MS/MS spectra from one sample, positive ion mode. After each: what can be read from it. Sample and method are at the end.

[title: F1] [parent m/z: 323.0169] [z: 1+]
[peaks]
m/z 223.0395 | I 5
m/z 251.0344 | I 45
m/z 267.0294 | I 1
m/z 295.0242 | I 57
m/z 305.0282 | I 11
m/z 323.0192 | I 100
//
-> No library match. Ranked ion formulas (unconfirmed): C11H8N4O6P+ 0.14; C9H11N2O9S+ 0.09. Retention 1643 s.

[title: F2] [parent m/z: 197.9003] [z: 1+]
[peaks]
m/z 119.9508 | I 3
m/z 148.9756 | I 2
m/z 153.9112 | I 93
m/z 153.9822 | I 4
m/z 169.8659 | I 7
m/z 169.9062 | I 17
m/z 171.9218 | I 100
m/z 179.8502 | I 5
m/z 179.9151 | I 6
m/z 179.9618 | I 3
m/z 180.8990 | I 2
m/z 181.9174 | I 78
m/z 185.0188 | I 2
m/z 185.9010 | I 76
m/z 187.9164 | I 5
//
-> Likely inorganic or metal-containing ion. Retention 1614 s.

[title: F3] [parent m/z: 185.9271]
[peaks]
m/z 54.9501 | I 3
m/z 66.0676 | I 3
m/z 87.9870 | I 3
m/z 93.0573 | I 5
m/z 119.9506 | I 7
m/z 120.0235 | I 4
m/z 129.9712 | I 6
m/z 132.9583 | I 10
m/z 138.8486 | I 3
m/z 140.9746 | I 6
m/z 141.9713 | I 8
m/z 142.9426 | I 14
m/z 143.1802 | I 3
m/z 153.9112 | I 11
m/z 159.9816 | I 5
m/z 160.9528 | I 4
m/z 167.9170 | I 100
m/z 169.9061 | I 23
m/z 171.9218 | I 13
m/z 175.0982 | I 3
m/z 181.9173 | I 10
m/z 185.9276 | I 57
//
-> Likely inorganic or metal-containing ion. Retention 1736 s.

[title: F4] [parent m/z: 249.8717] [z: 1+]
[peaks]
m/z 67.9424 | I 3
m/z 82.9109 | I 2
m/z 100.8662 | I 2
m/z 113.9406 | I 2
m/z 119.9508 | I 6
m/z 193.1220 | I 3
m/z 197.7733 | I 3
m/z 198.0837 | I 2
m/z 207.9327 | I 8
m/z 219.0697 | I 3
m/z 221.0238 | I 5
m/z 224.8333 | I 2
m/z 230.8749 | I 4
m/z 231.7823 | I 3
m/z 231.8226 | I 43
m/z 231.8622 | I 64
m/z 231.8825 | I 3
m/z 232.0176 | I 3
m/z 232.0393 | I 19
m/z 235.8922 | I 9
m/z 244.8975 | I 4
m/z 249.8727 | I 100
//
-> Likely inorganic or metal-containing ion. Retention 1655 s.

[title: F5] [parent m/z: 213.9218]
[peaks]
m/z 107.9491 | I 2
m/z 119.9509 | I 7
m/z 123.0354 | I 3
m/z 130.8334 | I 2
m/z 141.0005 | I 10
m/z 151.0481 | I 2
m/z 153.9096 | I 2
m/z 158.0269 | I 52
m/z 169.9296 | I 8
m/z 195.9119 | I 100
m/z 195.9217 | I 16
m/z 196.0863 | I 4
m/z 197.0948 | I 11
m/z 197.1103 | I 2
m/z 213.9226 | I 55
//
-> Likely formula C5H2Cl3NO2 ([M+H]+, ion C5H3Cl3NO2+). Retention 1665 s.
Possible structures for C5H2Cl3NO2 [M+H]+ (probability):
- 3,4,5-trichloro-1H-pyrrole-2-carboxylic acid, O=C(O)c1[nH]c(Cl)c(Cl)c1Cl (28%)
- 1,4,5-trichloropyrrole-2-carboxylic acid, O=C(O)c1cc(Cl)c(Cl)n1Cl (4%)
- O=C(O)c1c(Cl)[nH]c(Cl)c1Cl (in silico) (3%)
- something else (65%)
Peaks:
- 195.9119: C5HCl3NO+ (H2O lost)
- 213.9226: precursor

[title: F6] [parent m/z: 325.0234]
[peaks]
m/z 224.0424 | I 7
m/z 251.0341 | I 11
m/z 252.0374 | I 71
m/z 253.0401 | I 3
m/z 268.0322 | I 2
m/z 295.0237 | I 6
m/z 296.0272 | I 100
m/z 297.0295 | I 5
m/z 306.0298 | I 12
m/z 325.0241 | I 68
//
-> Likely metal adduct ion. Retention 1736 s.

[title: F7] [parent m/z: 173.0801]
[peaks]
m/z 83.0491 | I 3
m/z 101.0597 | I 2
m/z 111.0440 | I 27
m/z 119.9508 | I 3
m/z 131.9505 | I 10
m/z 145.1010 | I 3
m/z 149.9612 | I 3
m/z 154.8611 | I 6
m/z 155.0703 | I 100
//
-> Likely formula C8H12O4 ([M+H]+, ion C8H13O4+). Retention 1640 s.
Peaks:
- 111.0440: C6H7O2+ (C2H6O2 lost)
- 155.0703: C8H11O3+ (H2O lost)

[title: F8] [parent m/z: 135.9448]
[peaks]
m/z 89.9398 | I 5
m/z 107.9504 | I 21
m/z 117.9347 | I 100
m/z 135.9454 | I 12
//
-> Likely inorganic or metal-containing ion. Retention 1748 s.

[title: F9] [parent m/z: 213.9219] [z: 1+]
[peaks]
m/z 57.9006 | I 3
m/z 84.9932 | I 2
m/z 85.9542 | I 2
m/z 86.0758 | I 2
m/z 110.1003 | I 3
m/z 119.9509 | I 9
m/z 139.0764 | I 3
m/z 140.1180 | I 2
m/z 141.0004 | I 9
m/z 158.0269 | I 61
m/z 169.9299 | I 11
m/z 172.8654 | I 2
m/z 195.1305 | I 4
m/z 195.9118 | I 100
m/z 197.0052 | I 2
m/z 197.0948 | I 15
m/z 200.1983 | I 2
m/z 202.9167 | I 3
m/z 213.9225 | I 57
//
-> Likely formula C5H2Cl3NO2 ([M+H]+, ion C5H3Cl3NO2+). Retention 1604 s.
Possible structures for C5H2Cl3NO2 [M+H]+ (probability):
- 3,4,5-trichloro-1H-pyrrole-2-carboxylic acid, O=C(O)c1[nH]c(Cl)c(Cl)c1Cl (28%)
- 1,4,5-trichloropyrrole-2-carboxylic acid, O=C(O)c1cc(Cl)c(Cl)n1Cl (4%)
- O=C(O)c1c(Cl)[nH]c(Cl)c1Cl (in silico) (3%)
- something else (65%)
Peaks:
- 195.9118: C5HCl3NO+ (H2O lost)
- 213.9225: precursor

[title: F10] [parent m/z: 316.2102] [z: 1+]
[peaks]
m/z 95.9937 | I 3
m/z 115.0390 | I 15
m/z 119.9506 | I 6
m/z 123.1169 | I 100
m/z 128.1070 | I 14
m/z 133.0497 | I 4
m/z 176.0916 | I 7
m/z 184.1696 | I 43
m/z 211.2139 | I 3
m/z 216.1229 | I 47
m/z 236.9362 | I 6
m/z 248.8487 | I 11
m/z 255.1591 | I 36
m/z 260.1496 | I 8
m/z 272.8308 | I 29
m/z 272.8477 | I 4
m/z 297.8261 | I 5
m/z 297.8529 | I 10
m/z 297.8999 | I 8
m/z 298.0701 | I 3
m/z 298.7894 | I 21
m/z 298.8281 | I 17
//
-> Likely formula C16H29NO5 ([M+H]+, ion C16H30NO5+). Class: Fatty Acyls. Retention 1685 s.
Possible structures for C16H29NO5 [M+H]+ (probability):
- COC(=O)CCC(=O)OCCN1C(C)(C)CC(O)CC1(C)C (44%)
- C=C(CC(=O)OC)OOCCN1C(C)(C)CC(O)CC1(C)C (12%)
- COC(=O)CCC(=O)OCCN1C(C)(C)CCC(O)C1(C)C (4%)
- something else (40%)
Peaks:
- 115.0390: C5H7O3+
- 123.1169: C9H15+
- 128.1070: C7H14NO+
- 133.0497: C5H9O4+
- 176.0916: C7H14NO4+
- 184.1696: C11H22NO+
- 216.1229: C10H18NO4+
- 255.1591: C14H23O4+ (C2H7NO lost)
- 260.1496: C12H22NO5+ (C4H8 lost)

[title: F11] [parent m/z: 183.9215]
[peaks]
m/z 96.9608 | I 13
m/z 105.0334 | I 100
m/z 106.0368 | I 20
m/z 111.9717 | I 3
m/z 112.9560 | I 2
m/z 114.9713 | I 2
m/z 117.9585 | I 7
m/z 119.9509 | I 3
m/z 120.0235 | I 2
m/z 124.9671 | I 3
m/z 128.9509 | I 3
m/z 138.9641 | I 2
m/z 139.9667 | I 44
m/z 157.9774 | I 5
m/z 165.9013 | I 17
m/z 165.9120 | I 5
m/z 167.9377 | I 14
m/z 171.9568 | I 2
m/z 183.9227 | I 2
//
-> Likely inorganic or metal-containing ion. Retention 1740 s.

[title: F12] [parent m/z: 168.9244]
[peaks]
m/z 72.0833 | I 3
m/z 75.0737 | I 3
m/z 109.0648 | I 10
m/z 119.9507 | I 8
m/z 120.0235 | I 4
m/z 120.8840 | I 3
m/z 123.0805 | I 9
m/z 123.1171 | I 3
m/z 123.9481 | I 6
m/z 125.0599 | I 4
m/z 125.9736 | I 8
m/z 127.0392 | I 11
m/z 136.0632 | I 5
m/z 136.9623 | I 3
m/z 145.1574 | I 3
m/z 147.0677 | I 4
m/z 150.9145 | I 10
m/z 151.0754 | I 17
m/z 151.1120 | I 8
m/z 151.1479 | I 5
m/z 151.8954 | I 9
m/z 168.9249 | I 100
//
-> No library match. No formula scored well. Mass differences fit H2O to 150.9145. Retention 1658 s.

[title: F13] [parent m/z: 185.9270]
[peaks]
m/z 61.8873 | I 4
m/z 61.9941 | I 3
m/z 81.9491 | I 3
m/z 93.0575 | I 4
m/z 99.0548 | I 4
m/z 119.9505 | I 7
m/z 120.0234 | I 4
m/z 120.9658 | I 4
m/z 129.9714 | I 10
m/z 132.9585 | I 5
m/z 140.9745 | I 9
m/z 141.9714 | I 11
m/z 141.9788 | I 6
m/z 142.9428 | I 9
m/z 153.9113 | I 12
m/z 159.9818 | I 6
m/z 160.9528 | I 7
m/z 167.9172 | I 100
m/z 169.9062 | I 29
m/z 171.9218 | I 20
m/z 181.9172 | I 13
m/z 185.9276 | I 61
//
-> Likely inorganic or metal-containing ion. Retention 1612 s.

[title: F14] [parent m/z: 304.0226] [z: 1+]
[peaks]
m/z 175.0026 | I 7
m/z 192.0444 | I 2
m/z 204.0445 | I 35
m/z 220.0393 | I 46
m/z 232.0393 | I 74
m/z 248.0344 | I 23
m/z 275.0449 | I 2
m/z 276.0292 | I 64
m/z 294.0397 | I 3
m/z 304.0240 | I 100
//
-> Likely metal adduct ion. Retention 1688 s.

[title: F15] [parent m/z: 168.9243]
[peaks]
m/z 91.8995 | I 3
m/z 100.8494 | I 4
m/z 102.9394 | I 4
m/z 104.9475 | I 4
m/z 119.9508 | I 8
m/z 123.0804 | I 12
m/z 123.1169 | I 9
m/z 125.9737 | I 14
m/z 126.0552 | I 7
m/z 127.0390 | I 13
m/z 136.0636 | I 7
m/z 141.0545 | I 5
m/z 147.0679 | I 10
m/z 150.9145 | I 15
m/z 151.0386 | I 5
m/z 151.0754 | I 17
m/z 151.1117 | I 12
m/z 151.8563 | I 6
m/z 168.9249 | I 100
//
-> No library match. No formula scored well. Mass differences fit H2O to 150.9145. Retention 1719 s.

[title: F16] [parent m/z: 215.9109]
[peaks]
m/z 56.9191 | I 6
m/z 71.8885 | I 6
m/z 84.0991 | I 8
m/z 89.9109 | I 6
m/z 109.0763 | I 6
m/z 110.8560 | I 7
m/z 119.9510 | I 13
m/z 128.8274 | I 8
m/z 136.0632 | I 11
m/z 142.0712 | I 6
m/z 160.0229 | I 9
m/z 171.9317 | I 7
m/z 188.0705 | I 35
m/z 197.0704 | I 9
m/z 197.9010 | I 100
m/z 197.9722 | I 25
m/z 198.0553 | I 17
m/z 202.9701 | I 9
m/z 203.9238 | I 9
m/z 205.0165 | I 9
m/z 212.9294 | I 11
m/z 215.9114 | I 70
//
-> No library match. No formula scored well. Mass differences fit H2O to 197.9010. Retention 1680 s.

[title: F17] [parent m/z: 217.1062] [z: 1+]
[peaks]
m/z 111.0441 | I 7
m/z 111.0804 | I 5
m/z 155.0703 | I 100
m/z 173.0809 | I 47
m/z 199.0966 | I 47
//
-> Ion formula probably C10H17O5+. This spectrum alone may not be enough to confirm it. Retention 1725 s.
Possible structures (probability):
- bis(2-hydroxyethyl) hexanedioate, O=C(CCCCC(=O)OCCO)OCCO as [M+H-H2O]+ (10%)
- Lactone G (AA-DEG), O=C1CCCCC(=O)OCCOCCO1 as [M+H]+ (10%)
- 6-[2-(2-hydroxyethoxy)ethoxy]-6-oxohexanoic acid, O=C(O)CCCCC(=O)OCCOCCO as [M+H-H2O]+ (7%)
- something else (73%)
Peaks:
- 111.0441: C6H7O2+
- 111.0804: C7H11O+
- 155.0703: C8H11O3+ (C2H6O2 lost)
- 173.0809: C8H13O4+ (C2H4O lost)
- 199.0966: C10H15O4+ (H2O lost)

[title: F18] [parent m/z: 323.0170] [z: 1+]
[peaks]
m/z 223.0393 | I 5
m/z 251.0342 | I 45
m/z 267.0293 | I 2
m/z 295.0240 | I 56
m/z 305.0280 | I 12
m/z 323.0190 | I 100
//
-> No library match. Ranked ion formulas (unconfirmed): C9H11N2O9S+ 0.19; C11H8N4O6P+ 0.10. Mass differences fit CO to 295.0240. Retention 1704 s.

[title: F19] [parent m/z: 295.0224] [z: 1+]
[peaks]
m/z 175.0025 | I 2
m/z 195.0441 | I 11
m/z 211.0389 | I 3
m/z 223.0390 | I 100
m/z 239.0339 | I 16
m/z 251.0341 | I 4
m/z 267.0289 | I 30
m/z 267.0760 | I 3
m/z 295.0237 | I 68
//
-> Likely formula C16H6O6 ([M+H]+, ion C16H7O6+). Retention 1638 s.
Possible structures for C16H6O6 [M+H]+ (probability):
- BPDA, O=C1OC(=O)c2cc(-c3ccc4c(c3)C(=O)OC4=O)ccc21 (7%)
- 8-phenylfuro[3,4-f][2]benzofuran-1,3,5,7-tetrone, O=c1oc(=O)c2c(-c3ccccc3)c3c(=O)oc(=O)c3cc12 (4%)
- O=C1OC(=O)c2cccc3c2c(=O)oc(=O)c2c1cccc23 (4%)
- 4-phenylfuro[3,4-e][2]benzofuran-1,3,6,8-tetrone, O=c1oc(=O)c2c1cc(-c1ccccc1)c1c(=O)oc(=O)c12 (4%)
- something else (81%)
Peaks:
- 195.0441: C13H7O2+ (C3O4 lost)
- 295.0237: precursor

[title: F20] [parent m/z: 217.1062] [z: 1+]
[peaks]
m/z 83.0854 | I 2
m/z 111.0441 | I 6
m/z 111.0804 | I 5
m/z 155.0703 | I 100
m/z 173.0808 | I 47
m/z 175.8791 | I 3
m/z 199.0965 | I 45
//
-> Ion formula probably C10H17O5+. This spectrum alone may not be enough to confirm it. Retention 1602 s.
Possible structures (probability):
- bis(2-hydroxyethyl) hexanedioate, O=C(CCCCC(=O)OCCO)OCCO as [M+H-H2O]+ (10%)
- Lactone G (AA-DEG), O=C1CCCCC(=O)OCCOCCO1 as [M+H]+ (10%)
- 6-[2-(2-hydroxyethoxy)ethoxy]-6-oxohexanoic acid, O=C(O)CCCCC(=O)OCCOCCO as [M+H-H2O]+ (7%)
- something else (73%)
Peaks:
- 111.0441: C6H7O2+
- 111.0804: C7H11O+
- 155.0703: C8H11O3+ (C2H6O2 lost)
- 173.0808: C8H13O4+ (C2H4O lost)
- 199.0965: C10H15O4+ (H2O lost)

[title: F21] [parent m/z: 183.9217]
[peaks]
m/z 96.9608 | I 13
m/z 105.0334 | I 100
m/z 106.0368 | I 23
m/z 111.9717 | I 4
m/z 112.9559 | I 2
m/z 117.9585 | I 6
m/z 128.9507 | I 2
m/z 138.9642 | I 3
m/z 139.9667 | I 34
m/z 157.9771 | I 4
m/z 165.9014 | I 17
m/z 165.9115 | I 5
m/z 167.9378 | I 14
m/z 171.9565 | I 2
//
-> Likely inorganic or metal-containing ion. Retention 1679 s.

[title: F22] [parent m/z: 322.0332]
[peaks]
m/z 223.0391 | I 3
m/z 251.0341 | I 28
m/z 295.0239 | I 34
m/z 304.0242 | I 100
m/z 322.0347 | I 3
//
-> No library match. Ranked ion formulas (unconfirmed): C9H12N3O8S+ 0.67. Top candidate: [M+H]+ of C9H11N3O8S. Under C9H12N3O8S+: peaks explained: 304.0242 C9H10N3O7S+, 295.0239 C8H11N2O8S+, 251.0341 C7H11N2O6S+. Mass differences fit H2O to 304.0242, HCN to 295.0239. Retention 1708 s.

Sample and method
Source given for the study: environmental samples
Mass spectrometer: LTQ Orbitrap Velos Pro
Preparation in this study: Filtered stream water, nano-HPLC on in-house C18 column (ACN/water/formic acid gradient), LTQ Orbitrap Velos Pro, positive ESI, data-dependent top 5 CID MS2.
Material: stream water
Setting: Laurel stream
Time: day 21
Health: hydraulic fracturing impacted
Treatment: DBNPA biocide
Microcosm type: biotic
Project: The impacts of the biocide 2-2-dibromo-3-nitrilopropionamide on microbial community structure and degradation potential in streams impacted by hydraulic fracturing activity
